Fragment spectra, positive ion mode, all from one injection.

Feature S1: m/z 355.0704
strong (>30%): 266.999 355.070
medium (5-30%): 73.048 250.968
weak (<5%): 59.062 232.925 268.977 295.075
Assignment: Reads as siloxane background ion. Elutes at 2.9 min.

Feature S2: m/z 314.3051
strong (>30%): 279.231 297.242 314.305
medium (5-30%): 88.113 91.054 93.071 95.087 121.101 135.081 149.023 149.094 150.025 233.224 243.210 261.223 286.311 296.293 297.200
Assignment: Best ion formula, uncertain: C19H40NO2+. Some main peaks are unassigned, so the spectrum may be mixed. Elutes at 2.9 min.

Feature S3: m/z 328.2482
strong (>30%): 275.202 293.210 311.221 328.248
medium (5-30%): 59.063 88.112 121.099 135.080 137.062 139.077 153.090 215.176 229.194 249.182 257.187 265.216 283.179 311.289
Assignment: Best ion formula, uncertain: C18H34NO4+. Elutes at 2.8 min.
Assigned peaks: m/z 328.248 C18H34NO4+ (precursor); m/z 311.221 C18H31O4+ (loss of NH3); m/z 293.210 C18H29O3+ (loss of H2O + NH3); m/z 265.216 C17H29O2+ (loss of CH5NO2); m/z 153.090 C9H13O2+; m/z 135.080 C9H11O+

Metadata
Material: standard lipid mix
Run type: standard
Data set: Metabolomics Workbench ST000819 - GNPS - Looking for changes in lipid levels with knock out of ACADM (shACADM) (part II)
